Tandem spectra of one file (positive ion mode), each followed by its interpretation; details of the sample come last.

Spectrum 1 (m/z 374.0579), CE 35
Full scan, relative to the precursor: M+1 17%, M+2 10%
above 30% of base peak: 374.0570 [precursor], 212.0047, 180.0868 [C6H14NO5+], 117.0549 [C5H9O3+], 99.0446 [C5H7O2+], 73.0292 [C3H5O2+]. 10-30%: 236.0590 [C8H14NO5S+], 218.0486 [C8H12NO4S+], 84.0451 [C4H6NO+], 70.0659 [C4H8N+].
Interpretation: Ion C11H20NO9S2+, likely [M+H]+ of C11H19NO9S2; structure open. Estimated probability 0.77. Eluted at 703 s.
Possible structures for C11H19NO9S2 [M+H]+ (probability): 21% O=C(O)CSSCC(NCC(=O)C(O)C(O)C(O)CO)C(=O)O (in silico); 79% something else

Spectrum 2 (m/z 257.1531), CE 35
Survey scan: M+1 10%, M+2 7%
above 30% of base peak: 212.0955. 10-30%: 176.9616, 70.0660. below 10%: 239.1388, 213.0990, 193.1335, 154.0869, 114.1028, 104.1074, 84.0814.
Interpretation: Mass differences fit C2H7N to 212.0955. Low-mass fragments fit 104.1074 C5H14NO+, 84.0814 C5H10N+. No formula scored well. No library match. Eluted at 709 s.

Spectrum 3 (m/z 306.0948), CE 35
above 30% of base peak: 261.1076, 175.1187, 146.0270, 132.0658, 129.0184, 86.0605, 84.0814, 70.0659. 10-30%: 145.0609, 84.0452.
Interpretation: Low-mass fragments fit 145.0609 C5H9N2O3+, 132.0658 C5H10NO3+, 86.0605 C4H8NO+, 84.0814 C5H10N+, 84.0452 C4H6NO+, 70.0659 C4H8N+. No formula scored well. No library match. Eluted at 709 s.

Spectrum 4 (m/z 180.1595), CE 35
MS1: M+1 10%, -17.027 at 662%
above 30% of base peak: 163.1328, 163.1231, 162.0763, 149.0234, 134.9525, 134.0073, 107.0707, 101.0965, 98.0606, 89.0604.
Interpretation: Best ion formula, uncertain: C8H22NO3+. Much of the strong signal is not assigned to this ion. Eluted at 711 s.

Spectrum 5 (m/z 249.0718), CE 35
above 30% of base peak: 231.1614, 231.1089, 134.0450 [C4H8NO4+], 116.0345 [C4H6NO3+], 88.0400 [C3H6NO2+], 74.0244 [C2H4NO2+], 70.0295 [C3H4NO+]. 10-30%: 249.0716 [precursor], 232.1648, 84.0815 [C5H10N+].
Interpretation: Composition C8H13N2O7+; not identified further. Class: Carboxylic acids and derivatives. Estimated probability 0.96. Eluted at 716 s.

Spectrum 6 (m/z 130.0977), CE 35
above 30% of base peak: 88.1127, 70.0659 [C4H8N+]. 10-30%: 130.0976 [precursor], 88.0763 [C4H10NO+], 84.0450 [C4H6NO+], 83.0609 [C4H7N2+], 74.0973 [C4H12N+], 71.0499 [C4H7O+], 60.0452 [C2H6NO+], 57.0707 [C4H9+].
Interpretation: Best ion formula, uncertain: C5H12N3O+. Possibly formed in the source. Estimated probability 0.88. The spectrum may be mixed. Eluted at 716 s.

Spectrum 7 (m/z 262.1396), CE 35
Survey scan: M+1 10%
above 30% of base peak: 262.1407 [precursor], 245.1133 [C10H17N2O5+], 147.1131 [C6H15N2O2+], 130.0866 [C6H12NO2+], 130.0502 [C5H8NO3+], 129.1024 [C6H13N2O+], 116.0532, 84.0815 [C5H10N+]. 10-30%: 99.0922 [C5H11N2+], 84.0452 [C4H6NO+].
Interpretation: Likely Alpha-Aspartyl-lysine, NCCCCC(NC(=O)C(N)CC(=O)O)C(=O)O or a close isomer (C10H19N3O5, [M+H]+). Estimated probability 0.71. Eluted at 717 s.

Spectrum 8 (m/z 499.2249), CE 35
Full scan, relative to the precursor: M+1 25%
above 30% of base peak: 217.1293, 173.1400 [C7H17N4O+], 114.1030 [C5H12N3+], 114.0916 [C6H12NO+], 70.0659 [C4H8N+]. 10-30%: 499.2244 [precursor], 304.8715, 257.1609 [C11H21N4O3+], 112.0873 [C5H10N3+], 60.0564.
Interpretation: Ion C18H35N4O12+, likely [M+H]+ of C18H34N4O12; structure open. Estimated probability 0.79. Eluted at 717 s.

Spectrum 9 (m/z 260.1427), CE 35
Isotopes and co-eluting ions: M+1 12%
above 30% of base peak: 260.1437 [precursor], 243.1164 [C11H19N2O2S+], 195.1130 [C10H15N2O2+], 98.9848, 84.0450 [C4H6NO+]. 10-30%: 139.0868 [C7H11N2O+], 130.0502, 127.0391 [C4H5N3O2+•], 109.0289 [C6H5O2+], 84.0814 [C5H10N+].
Interpretation: Best ion formula, uncertain: C11H22N3O2S+. Estimated probability 0.50. Eluted at 719 s.

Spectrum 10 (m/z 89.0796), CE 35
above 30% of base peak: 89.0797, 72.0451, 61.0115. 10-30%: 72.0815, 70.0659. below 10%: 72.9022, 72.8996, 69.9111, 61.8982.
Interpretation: No formula scored well. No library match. The spectrum may be mixed. Eluted at 726 s.

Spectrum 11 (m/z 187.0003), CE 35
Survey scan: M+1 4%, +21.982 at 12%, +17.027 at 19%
above 30% of base peak: 140.9949 [C2H6O5P+], 98.9847 [H4O4P+]. 10-30%: 88.0221. below 10%: 187.0009 [precursor], 168.9898, 83.0862, 79.0119, 78.9987, 70.0659, 56.0228.
Interpretation: [M+H]+ of C3H7O7P, probably 3-phosphoglyceric acid, O=C(O)C(O)COP(=O)(O)O. Class: Organooxygen compounds. Estimated probability 0.72. Eluted at 727 s.
Possible structures for C3H7O7P [M+H]+ (probability): 72% 3-phosphoglyceric acid, O=C(O)C(O)COP(=O)(O)O; 7% 2-phosphoglyceric acid, O=C(O)C(CO)OP(=O)(O)O; 21% something else

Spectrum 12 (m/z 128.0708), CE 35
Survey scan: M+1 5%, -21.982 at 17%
above 30% of base peak: 128.0710 [precursor], 82.0658 [C5H8N+]. 10-30%: 55.0551 [C4H7+]. below 10%: 85.0765, 82.9069, 70.0453, 66.0783, 63.9835, 59.0740.
Interpretation: Ion C6H10NO2+, likely [M+H]+ of C6H9NO2; structure open. Estimated probability 0.82. Eluted at 731 s.
Possible structures for C6H9NO2 [M+H]+ (probability): 19% 2,3,4,5-tetrahydropyridine-2-carboxylic acid, O=C(O)C1CCCC=N1; 11% 4-Methylene-proline, C=C1CNC(C(=O)O)C1; 70% something else

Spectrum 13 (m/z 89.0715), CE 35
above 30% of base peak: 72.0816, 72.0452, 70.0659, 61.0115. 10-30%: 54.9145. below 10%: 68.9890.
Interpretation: Mass differences fit NH3 to 72.0452. Low-mass fragments fit 72.0452 C3H6NO+. No formula scored well. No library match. The spectrum may be mixed. Eluted at 733 s.

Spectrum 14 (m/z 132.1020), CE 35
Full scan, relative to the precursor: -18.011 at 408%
above 30% of base peak: 86.0971 [C5H12N+], 86.0065, 83.0611, 71.0610, 60.0452 [C2H6NO+]. 10-30%: 100.9328, 82.0862.
Interpretation: Ion C6H14NO2+, likely [M+H]+ of C6H13NO2; structure open. Class: Carboxylic acids and derivatives. This scan alone may not settle the call. Estimated probability 0.81. Eluted at 733 s.
Possible structures for C6H13NO2 [M+H]+ (probability): 4% Isoleucine, CCC(C)C(N)C(=O)O; 3% 2-(propylamino)propanoic acid, CCCNC(C)C(=O)O; 3% Leucine, CC(C)CC(N)C(=O)O; 90% something else

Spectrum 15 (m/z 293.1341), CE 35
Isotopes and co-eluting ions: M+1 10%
above 30% of base peak: 230.0663 [C9H12NO6+], 204.2485, 184.0603 [C8H10NO4+], 166.0503 [C8H8NO3+], 160.0607 [C6H10NO4+], 138.0550 [C7H8NO2+], 132.0659 [C5H10NO3+], 130.0502 [C5H8NO3+], 101.0239 [C4H5O3+], 84.0815 [C5H10N+].
Interpretation: Best ion formula, uncertain: C11H21N2O7+. Estimated probability 0.52. Eluted at 738 s.

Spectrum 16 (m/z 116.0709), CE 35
above 30% of base peak: 116.0709 [precursor], 70.0659 [C4H8N+]. 10-30%: 98.0606 [C5H8NO+], 72.0815 [C4H10N+]. below 10%: 102.9853, 96.9411, 78.0194, 64.0275, 56.9539, 54.8912.
Interpretation: Ion C5H10NO2+, likely [M+H]+ of C5H9NO2; structure open. Estimated probability 0.74. Eluted at 751 s.
Possible structures for C5H9NO2 [M+H]+ (probability): 15% Proline, O=C(O)C1CCCN1; 85% something else

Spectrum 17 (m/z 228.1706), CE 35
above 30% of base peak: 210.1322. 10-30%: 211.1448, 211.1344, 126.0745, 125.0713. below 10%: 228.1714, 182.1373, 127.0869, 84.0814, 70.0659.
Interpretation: Best ion formula, uncertain: C11H22N3O2+. This spectrum alone may not be enough to confirm it. Much of the strong signal is not assigned to this ion. The spectrum may be mixed. Eluted at 756 s.

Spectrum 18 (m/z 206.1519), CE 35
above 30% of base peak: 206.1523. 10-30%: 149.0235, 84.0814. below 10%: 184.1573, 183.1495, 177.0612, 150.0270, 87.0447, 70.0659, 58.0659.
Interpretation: Low-mass fragments fit 87.0447 C4H7O2+, 84.0814 C5H10N+, 70.0659 C4H8N+. No formula scored well. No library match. Eluted at 757 s.

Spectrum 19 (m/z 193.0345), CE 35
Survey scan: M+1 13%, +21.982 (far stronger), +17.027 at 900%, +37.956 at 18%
above 30% of base peak: 157.0134 [C6H5O5+], 139.0029, 129.0186 [C5H5O4+], 123.0115, 72.0816. 10-30%: 176.9618, 147.0807, 135.0444, 111.0080 [C5H3O3+]. below 10%: 165.1393.
Interpretation: [M+H]+ of C6H8O7, probably Citric acid, O=C(O)CC(O)(CC(=O)O)C(=O)O. Estimated probability 0.72. Eluted at 761 s.
Possible structures for C6H8O7 [M+H]+ (probability): 72% Citric acid, O=C(O)CC(O)(CC(=O)O)C(=O)O; 12% 2-(dioxiran-3-ylmethyl)-2-hydroxybutanedioic acid, O=C(O)CC(O)(CC1OO1)C(=O)O; 4% 2-[(3R)-3,5,5-trihydroxy-2-oxooxolan-3-yl]acetic acid, O=C(O)CC1(O)CC(O)(O)OC1=O; 12% something else

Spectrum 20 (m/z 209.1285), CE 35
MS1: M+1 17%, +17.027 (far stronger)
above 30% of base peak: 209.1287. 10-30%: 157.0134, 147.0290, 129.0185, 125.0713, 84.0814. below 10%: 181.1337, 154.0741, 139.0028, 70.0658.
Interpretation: Composition C11H17N2O2+; not identified further. This scan alone may not settle the call. Eluted at 762 s.

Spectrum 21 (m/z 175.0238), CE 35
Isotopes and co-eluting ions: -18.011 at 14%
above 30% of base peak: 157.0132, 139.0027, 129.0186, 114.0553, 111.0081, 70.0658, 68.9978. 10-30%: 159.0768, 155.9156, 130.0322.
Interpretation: Mass differences fit H2O to 157.0132, 2 H2O to 139.0027, CH2O2 to 129.0186, CH2O2 + H2O to 111.0081. Low-mass fragments fit 129.0186 C5H5O4+, 111.0081 C5H3O3+. No formula scored well. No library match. Eluted at 762 s.

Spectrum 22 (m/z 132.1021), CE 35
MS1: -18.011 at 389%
above 30% of base peak: 86.0971 [C5H12N+], 86.0065, 60.0452 [C2H6NO+]. 10-30%: 129.1441, 89.1160, 85.9525.
Interpretation: Best ion formula, uncertain: C6H14NO2+. This ion alone may not settle the call. Estimated probability 0.84. Eluted at 765 s.

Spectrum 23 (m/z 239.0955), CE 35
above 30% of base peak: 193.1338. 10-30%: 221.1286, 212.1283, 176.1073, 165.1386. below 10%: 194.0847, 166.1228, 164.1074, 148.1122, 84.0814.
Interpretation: Low-mass fragments fit 164.1074 C10H14NO+, 148.1122 C10H14N+, 84.0814 C5H10N+. No formula scored well. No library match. The spectrum may be mixed. Eluted at 766 s.

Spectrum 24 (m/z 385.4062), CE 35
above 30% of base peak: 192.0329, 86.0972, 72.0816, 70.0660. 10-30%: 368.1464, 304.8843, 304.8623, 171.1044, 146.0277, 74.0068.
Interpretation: Low-mass fragments fit 86.0972 C5H12N+, 72.0816 C4H10N+. No formula scored well. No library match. Eluted at 769 s.

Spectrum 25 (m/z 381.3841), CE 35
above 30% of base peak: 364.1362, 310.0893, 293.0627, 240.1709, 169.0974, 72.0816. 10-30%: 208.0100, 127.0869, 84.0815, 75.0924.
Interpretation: Low-mass fragments fit 169.0974 C8H13N2O2+, 127.0869 C6H11N2O+, 84.0815 C5H10N+, 75.0924 C3H11N2+, 72.0816 C4H10N+. No formula scored well. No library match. The spectrum may be mixed. Eluted at 785 s.

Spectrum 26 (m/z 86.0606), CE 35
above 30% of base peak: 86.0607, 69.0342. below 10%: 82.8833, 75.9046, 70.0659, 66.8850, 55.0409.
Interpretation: Mass differences fit NH3 to 69.0342. Low-mass fragments fit 70.0659 C4H8N+, 69.0342 C4H5O+. No formula scored well. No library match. Eluted at 786 s.

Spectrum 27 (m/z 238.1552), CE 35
above 30% of base peak: 193.1339 [C11H17N2O+], 130.0864 [C6H12NO2+], 84.0815 [C5H10N+]. 10-30%: 238.1553 [precursor], 221.1281, 212.1283, 176.1074 [C11H14NO+], 165.1391 [C10H17N2+]. below 10%: 109.0765 [C6H9N2+], 56.0503 [C3H6N+].
Interpretation: Ion C12H20N3O2+, likely [M+H]+ of C12H19N3O2; structure open. Estimated probability 0.87. The spectrum may be mixed. Eluted at 792 s.
Possible structures for C12H19N3O2 [M+H]+ (probability): 45% 2-amino-6-(pyridin-2-ylmethylamino)hexanoic acid, NC(CCCCNCc1ccccn1)C(=O)O; 9% 1H-azepin-2-yl (2S)-2,6-diaminohexanoate, NCCCCC(N)C(=O)OC1=CC=CC=CN1; 8% 2-amino-6-(pyridin-3-ylmethylamino)hexanoic acid, NC(CCCCNCc1cccnc1)C(=O)O; 7% 2-amino-6-(4-aminoanilino)hexanoic acid, Nc1ccc(NCCCCC(N)C(=O)O)cc1; 31% something else

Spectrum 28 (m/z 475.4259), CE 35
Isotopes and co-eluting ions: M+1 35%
above 30% of base peak: 121.0652 [C8H9O+]. 10-30%: 138.0916 [C8H12NO+]. below 10%: 317.7821, 122.0687.
Interpretation: Ion C30H55N2O2+, likely [M+NH4]+ of C30H51NO2; structure open. Estimated probability 0.84. Eluted at 798 s.

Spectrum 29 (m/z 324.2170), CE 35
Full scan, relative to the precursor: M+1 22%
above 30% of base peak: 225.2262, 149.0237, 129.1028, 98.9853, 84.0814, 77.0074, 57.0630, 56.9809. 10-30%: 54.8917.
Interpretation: Best ion formula, uncertain: C18H30NO4+. Much of the strong signal is not assigned to this ion. Eluted at 801 s.

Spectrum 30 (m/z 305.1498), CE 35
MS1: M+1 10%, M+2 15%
above 30% of base peak: 121.0652 [C8H9O+]. 10-30%: 305.1496 [precursor]. below 10%: 185.0923 [C8H13N2O3+], 129.0184 [C5H5O4+], 125.0967, 113.0600 [C6H9O2+], 104.8473, 94.9475, 93.0704 [C7H9+], 84.0814.
Interpretation: Best ion formula, uncertain: C16H21N2O4+. Estimated probability 0.57. Eluted at 803 s.

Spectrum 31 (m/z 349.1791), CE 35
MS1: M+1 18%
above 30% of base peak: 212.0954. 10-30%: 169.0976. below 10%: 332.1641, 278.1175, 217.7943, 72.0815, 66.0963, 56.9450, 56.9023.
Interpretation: Ranked ion formulas (unconfirmed): C15H29N2O5S+ 0.54. If right, neutral C15H28N2O5S, [M+H]+. If C15H29N2O5S+: assigned ions: 212.0954 C7H18NO4S+, 169.0976 C8H13N2O2+, 72.0815 C4H10N+. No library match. Eluted at 804 s.

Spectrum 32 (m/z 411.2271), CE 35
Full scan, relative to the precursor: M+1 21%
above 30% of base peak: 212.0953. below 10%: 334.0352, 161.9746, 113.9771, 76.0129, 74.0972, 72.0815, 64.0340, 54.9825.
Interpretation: Low-mass fragments fit 74.0972 C4H12N+. Ranked ion formulas (unconfirmed): C24H31N2O4+ 0.13. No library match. Eluted at 816 s.

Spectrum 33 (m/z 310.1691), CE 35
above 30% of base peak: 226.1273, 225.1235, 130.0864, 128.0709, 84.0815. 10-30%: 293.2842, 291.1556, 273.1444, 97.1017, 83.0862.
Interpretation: [M+H]+ of C12H24N2O7, probably fructosyl-lysine, NC(CCCCNCC(=O)C(O)C(O)C(O)CO)C(=O)O. Class: Carboxylic acids and derivatives. What was isolated is the M+1 isotope of that ion. Estimated probability 0.72. The spectrum may be mixed. Eluted at 817 s.

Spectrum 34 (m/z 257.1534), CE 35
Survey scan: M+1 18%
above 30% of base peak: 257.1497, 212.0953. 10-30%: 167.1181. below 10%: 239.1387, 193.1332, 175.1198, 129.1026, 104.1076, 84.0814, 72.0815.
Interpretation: Mass differences fit C2H7N to 212.0953. Low-mass fragments fit 84.0814 C5H10N+, 72.0815 C4H10N+. No formula scored well. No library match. Eluted at 822 s.

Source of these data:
Organism: Bacteroides fragilis
Acquired on: Thermo Q-Exactive HF
Material: microbial cells
Method: HILIC-HRMS
Strain: ATCC 25285
Treatment: 13C-labelled inulin tracer
Time: 24 h
Sample metadata: sample source: Bacteroides fragilis cells
Study: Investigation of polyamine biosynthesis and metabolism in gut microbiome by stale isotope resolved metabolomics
